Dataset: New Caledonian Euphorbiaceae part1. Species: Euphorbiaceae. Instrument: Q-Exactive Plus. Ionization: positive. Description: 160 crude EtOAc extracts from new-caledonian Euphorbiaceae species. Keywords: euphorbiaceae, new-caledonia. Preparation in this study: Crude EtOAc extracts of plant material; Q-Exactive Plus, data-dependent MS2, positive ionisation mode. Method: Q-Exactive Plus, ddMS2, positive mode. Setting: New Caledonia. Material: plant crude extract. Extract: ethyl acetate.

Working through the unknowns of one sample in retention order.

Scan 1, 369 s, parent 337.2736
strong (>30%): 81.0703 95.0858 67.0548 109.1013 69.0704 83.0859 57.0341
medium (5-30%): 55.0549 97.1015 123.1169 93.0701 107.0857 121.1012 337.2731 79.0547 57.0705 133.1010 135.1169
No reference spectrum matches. No formula scored well. Low-mass fragments fit 135.1169 C10H15+, 133.1010 C10H13+, 123.1169 C9H15+, 109.1013 C8H13+, 107.0857 C8H11+, 97.1015 C7H13+, 95.0858 C7H11+, 93.0701 C7H9+, 83.0859 C6H11+, 81.0703 C6H9+, 79.0547 C6H7+, 69.0704 C5H9+, 67.0548 C5H7+.

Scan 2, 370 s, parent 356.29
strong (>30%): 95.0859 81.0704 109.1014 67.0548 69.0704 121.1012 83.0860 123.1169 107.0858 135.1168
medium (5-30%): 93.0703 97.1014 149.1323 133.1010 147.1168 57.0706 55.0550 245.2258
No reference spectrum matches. No formula scored well. Low-mass fragments fit 149.1323 C11H17+, 147.1168 C11H15+, 135.1168 C10H15+, 133.1010 C10H13+, 123.1169 C9H15+, 109.1014 C8H13+, 107.0858 C8H11+, 97.1014 C7H13+, 95.0859 C7H11+, 93.0703 C7H9+, 83.0860 C6H11+, 81.0704 C6H9+, 69.0704 C5H9+.

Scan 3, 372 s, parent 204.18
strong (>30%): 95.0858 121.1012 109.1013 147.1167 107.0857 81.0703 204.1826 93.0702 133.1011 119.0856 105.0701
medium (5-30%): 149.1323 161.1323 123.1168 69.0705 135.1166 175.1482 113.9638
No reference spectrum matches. No formula scored well.

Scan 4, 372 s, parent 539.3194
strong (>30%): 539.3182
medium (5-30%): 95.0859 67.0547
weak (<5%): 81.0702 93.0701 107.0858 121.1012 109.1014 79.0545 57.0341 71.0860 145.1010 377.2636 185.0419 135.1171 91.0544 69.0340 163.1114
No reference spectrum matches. No formula scored well. Low-mass fragments fit 145.1010 C11H13+, 135.1171 C10H15+, 109.1014 C8H13+, 107.0858 C8H11+, 95.0859 C7H11+, 93.0701 C7H9+, 91.0544 C7H7+, 81.0702 C6H9+, 79.0545 C6H7+, 71.0860 C5H11+, 69.0340 C4H5O+, 67.0547 C5H7+. Commonly read as 91.0544 (benzyl or tropylium), though other structures fit.

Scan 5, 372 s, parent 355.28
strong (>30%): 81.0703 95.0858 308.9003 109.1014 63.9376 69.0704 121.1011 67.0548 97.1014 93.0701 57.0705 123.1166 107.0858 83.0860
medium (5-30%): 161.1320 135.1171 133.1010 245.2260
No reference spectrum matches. No formula scored well. Low-mass fragments fit 135.1171 C10H15+, 133.1010 C10H13+, 123.1166 C9H15+, 109.1014 C8H13+, 107.0858 C8H11+, 97.1014 C7H13+, 95.0858 C7H11+, 93.0701 C7H9+, 83.0860 C6H11+, 81.0703 C6H9+, 69.0704 C5H9+, 67.0548 C5H7+.

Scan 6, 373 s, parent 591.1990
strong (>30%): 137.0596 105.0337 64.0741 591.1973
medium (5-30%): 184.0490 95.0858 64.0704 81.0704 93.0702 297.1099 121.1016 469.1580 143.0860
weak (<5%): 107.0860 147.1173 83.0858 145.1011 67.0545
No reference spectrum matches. No formula scored well. Low-mass fragments fit 143.0860 C11H11+, 95.0858 C7H11+, 93.0702 C7H9+, 81.0704 C6H9+.

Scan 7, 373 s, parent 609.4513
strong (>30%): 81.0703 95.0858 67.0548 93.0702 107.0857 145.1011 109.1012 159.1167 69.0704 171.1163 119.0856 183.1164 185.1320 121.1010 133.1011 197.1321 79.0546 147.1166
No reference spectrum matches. No formula scored well. Low-mass fragments fit 159.1167 C12H15+, 147.1166 C11H15+, 145.1011 C11H13+, 133.1011 C10H13+, 119.0856 C9H11+, 109.1012 C8H13+, 107.0857 C8H11+, 95.0858 C7H11+, 93.0702 C7H9+, 81.0703 C6H9+, 79.0546 C6H7+, 69.0704 C5H9+.

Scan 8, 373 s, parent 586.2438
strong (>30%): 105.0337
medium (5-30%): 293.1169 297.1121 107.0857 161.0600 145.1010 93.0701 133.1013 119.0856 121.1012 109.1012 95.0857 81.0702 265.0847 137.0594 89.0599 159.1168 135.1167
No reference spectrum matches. No formula scored well. Low-mass fragments fit 159.1168 C12H15+, 145.1010 C11H13+, 135.1167 C10H15+, 133.1013 C10H13+, 119.0856 C9H11+, 109.1012 C8H13+, 107.0857 C8H11+, 95.0857 C7H11+, 93.0701 C7H9+, 89.0599 C4H9O2+, 81.0702 C6H9+.

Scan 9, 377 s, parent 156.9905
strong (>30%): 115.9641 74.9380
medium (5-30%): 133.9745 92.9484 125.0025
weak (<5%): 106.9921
Reads as inorganic or metal-containing ion. Confidence 0.80.

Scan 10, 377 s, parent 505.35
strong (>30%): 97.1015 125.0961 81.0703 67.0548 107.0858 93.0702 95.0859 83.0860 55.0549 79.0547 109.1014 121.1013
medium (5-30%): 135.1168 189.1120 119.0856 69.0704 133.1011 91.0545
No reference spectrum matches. No formula scored well. Low-mass fragments fit 135.1168 C10H15+, 133.1011 C10H13+, 125.0961 C8H13O+, 119.0856 C9H11+, 109.1014 C8H13+, 107.0858 C8H11+, 97.1015 C7H13+, 95.0859 C7H11+, 93.0702 C7H9+, 91.0545 C7H7+, 83.0860 C6H11+, 81.0703 C6H9+, 79.0547 C6H7+, 69.0704 C5H9+. Commonly read as 91.0545 (benzyl or tropylium), though other structures fit.

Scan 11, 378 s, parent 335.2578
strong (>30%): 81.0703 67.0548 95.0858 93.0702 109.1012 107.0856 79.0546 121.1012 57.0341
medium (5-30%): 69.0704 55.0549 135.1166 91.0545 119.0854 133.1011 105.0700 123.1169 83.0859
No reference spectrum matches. No formula scored well. Low-mass fragments fit 135.1166 C10H15+, 133.1011 C10H13+, 123.1169 C9H15+, 119.0854 C9H11+, 109.1012 C8H13+, 107.0856 C8H11+, 105.0700 C8H9+, 95.0858 C7H11+, 93.0702 C7H9+, 91.0545 C7H7+, 83.0859 C6H11+, 81.0703 C6H9+, 79.0546 C6H7+, 69.0704 C5H9+, 67.0548 C5H7+. Commonly read as 91.0545 (benzyl or tropylium), though other structures fit.

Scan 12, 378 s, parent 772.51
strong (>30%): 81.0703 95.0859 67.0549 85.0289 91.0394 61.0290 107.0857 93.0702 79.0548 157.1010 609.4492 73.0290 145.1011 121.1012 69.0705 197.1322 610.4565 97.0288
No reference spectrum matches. No formula scored well. Low-mass fragments fit 157.1010 C12H13+, 145.1011 C11H13+, 107.0857 C8H11+, 97.0288 C5H5O2+, 95.0859 C7H11+, 93.0702 C7H9+, 91.0394 C3H7O3+, 85.0289 C4H5O2+, 81.0703 C6H9+.

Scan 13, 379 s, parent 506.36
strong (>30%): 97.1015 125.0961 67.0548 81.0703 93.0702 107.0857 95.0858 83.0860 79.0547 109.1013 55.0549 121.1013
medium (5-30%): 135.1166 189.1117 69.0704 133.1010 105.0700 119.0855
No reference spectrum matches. No formula scored well. Low-mass fragments fit 135.1166 C10H15+, 133.1010 C10H13+, 125.0961 C8H13O+, 119.0855 C9H11+, 109.1013 C8H13+, 107.0857 C8H11+, 105.0700 C8H9+, 97.1015 C7H13+, 95.0858 C7H11+, 93.0702 C7H9+, 83.0860 C6H11+, 81.0703 C6H9+, 79.0547 C6H7+, 69.0704 C5H9+, 67.0548 C5H7+.

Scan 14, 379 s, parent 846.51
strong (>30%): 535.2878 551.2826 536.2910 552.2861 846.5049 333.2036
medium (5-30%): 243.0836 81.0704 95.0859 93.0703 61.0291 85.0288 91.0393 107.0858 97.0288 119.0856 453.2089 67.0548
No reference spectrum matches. No formula scored well. Low-mass fragments fit 119.0856 C9H11+, 107.0858 C8H11+, 97.0288 C5H5O2+, 95.0859 C7H11+, 93.0703 C7H9+, 91.0393 C3H7O3+, 85.0288 C4H5O2+, 81.0704 C6H9+.

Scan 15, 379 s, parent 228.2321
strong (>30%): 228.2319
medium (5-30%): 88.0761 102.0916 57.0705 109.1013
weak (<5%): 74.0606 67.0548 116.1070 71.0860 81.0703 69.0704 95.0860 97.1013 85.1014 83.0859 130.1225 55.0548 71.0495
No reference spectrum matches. No formula scored well. Low-mass fragments fit 130.1225 C7H16NO+, 116.1070 C6H14NO+, 102.0916 C5H12NO+, 97.1013 C7H13+, 88.0761 C4H10NO+, 85.1014 C6H13+, 83.0859 C6H11+, 74.0606 C3H8NO+, 71.0860 C5H11+, 71.0495 C4H7O+, 69.0704 C5H9+, 55.0548 C4H7+.

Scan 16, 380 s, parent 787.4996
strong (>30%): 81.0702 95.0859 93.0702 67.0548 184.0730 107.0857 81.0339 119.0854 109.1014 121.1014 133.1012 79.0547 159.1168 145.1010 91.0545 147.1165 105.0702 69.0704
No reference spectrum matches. No formula scored well. Low-mass fragments fit 159.1168 C12H15+, 145.1010 C11H13+, 133.1012 C10H13+, 119.0854 C9H11+, 109.1014 C8H13+, 107.0857 C8H11+, 105.0702 C8H9+, 95.0859 C7H11+, 93.0702 C7H9+, 91.0545 C7H7+, 81.0702 C6H9+, 81.0339 C5H5O+, 79.0547 C6H7+, 69.0704 C5H9+, 67.0548 C5H7+. Commonly read as 91.0545 (benzyl or tropylium), though other structures fit.

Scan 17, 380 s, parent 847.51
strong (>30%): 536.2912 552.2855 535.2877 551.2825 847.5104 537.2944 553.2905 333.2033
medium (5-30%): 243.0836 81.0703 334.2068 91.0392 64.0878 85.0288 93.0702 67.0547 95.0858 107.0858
Tentative composition C45H74NaO13+. The selected precursor is its M+2 isotope peak. Confidence 0.61.

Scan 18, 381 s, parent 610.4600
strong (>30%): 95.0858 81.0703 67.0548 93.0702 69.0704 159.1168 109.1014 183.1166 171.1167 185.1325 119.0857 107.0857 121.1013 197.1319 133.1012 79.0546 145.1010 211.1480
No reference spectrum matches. No formula scored well. Low-mass fragments fit 171.1167 C13H15+, 159.1168 C12H15+, 145.1010 C11H13+, 133.1012 C10H13+, 119.0857 C9H11+, 109.1014 C8H13+, 107.0857 C8H11+, 95.0858 C7H11+, 93.0702 C7H9+, 81.0703 C6H9+, 79.0546 C6H7+, 69.0704 C5H9+, 67.0548 C5H7+.

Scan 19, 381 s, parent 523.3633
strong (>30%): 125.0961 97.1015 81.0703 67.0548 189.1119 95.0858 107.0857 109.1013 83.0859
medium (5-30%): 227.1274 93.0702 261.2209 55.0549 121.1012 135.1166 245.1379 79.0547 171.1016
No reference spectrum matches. No formula scored well. Low-mass fragments fit 171.1016 C9H15O3+, 135.1166 C10H15+, 125.0961 C8H13O+, 109.1013 C8H13+, 107.0857 C8H11+, 97.1015 C7H13+, 95.0858 C7H11+, 93.0702 C7H9+, 83.0859 C6H11+, 81.0703 C6H9+, 79.0547 C6H7+, 67.0548 C5H7+.

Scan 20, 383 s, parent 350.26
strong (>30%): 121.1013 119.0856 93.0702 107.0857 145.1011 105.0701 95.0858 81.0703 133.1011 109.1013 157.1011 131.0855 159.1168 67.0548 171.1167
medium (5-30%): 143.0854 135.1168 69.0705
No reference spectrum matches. No formula scored well. Low-mass fragments fit 171.1167 C13H15+, 159.1168 C12H15+, 157.1011 C12H13+, 145.1011 C11H13+, 143.0854 C11H11+, 135.1168 C10H15+, 133.1011 C10H13+, 131.0855 C10H11+, 119.0856 C9H11+, 109.1013 C8H13+, 107.0857 C8H11+, 105.0701 C8H9+, 95.0858 C7H11+, 93.0702 C7H9+, 81.0703 C6H9+.

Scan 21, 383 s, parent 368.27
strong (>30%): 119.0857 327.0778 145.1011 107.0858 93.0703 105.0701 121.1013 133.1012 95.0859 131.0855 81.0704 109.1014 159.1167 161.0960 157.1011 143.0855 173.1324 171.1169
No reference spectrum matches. No formula scored well. Low-mass fragments fit 173.1324 C13H17+, 171.1169 C13H15+, 161.0960 C11H13O+, 159.1167 C12H15+, 157.1011 C12H13+, 145.1011 C11H13+, 143.0855 C11H11+, 133.1012 C10H13+, 131.0855 C10H11+, 119.0857 C9H11+, 109.1014 C8H13+, 107.0858 C8H11+, 105.0701 C8H9+, 95.0859 C7H11+, 93.0703 C7H9+, 81.0704 C6H9+.

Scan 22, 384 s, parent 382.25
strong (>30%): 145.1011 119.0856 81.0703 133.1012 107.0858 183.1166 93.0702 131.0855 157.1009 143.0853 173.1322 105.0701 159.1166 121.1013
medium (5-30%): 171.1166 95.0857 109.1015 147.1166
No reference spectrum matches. No formula scored well. Low-mass fragments fit 173.1322 C13H17+, 171.1166 C13H15+, 159.1166 C12H15+, 157.1009 C12H13+, 147.1166 C11H15+, 145.1011 C11H13+, 143.0853 C11H11+, 133.1012 C10H13+, 131.0855 C10H11+, 119.0856 C9H11+, 109.1015 C8H13+, 107.0858 C8H11+, 105.0701 C8H9+, 95.0857 C7H11+, 93.0702 C7H9+, 81.0703 C6H9+.

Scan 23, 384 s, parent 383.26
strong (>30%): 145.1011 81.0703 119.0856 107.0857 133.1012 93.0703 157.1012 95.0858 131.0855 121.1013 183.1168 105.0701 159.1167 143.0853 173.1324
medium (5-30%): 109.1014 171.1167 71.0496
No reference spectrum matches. No formula scored well. Low-mass fragments fit 173.1324 C13H17+, 171.1167 C13H15+, 159.1167 C12H15+, 157.1012 C12H13+, 145.1011 C11H13+, 143.0853 C11H11+, 133.1012 C10H13+, 131.0855 C10H11+, 119.0856 C9H11+, 109.1014 C8H13+, 107.0857 C8H11+, 105.0701 C8H9+, 95.0858 C7H11+, 93.0703 C7H9+, 81.0703 C6H9+, 71.0496 C4H7O+.

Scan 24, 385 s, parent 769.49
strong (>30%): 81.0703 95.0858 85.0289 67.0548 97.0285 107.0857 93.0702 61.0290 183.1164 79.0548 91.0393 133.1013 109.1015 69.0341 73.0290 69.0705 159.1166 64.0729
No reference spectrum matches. No formula scored well. Low-mass fragments fit 159.1166 C12H15+, 133.1013 C10H13+, 109.1015 C8H13+, 107.0857 C8H11+, 97.0285 C5H5O2+, 95.0858 C7H11+, 93.0702 C7H9+, 91.0393 C3H7O3+, 85.0289 C4H5O2+, 81.0703 C6H9+, 79.0548 C6H7+, 69.0341 C4H5O+, 67.0548 C5H7+.

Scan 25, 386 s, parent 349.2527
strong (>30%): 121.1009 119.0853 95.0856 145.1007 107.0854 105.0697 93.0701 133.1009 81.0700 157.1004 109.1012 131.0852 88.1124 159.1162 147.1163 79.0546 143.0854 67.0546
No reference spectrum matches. No formula scored well. Low-mass fragments fit 143.0854 C11H11+, 133.1009 C10H13+, 119.0853 C9H11+, 109.1012 C8H13+, 107.0854 C8H11+, 105.0697 C8H9+, 95.0856 C7H11+, 93.0701 C7H9+, 88.1124 C5H14N+, 81.0700 C6H9+, 79.0546 C6H7+, 67.0546 C5H7+.
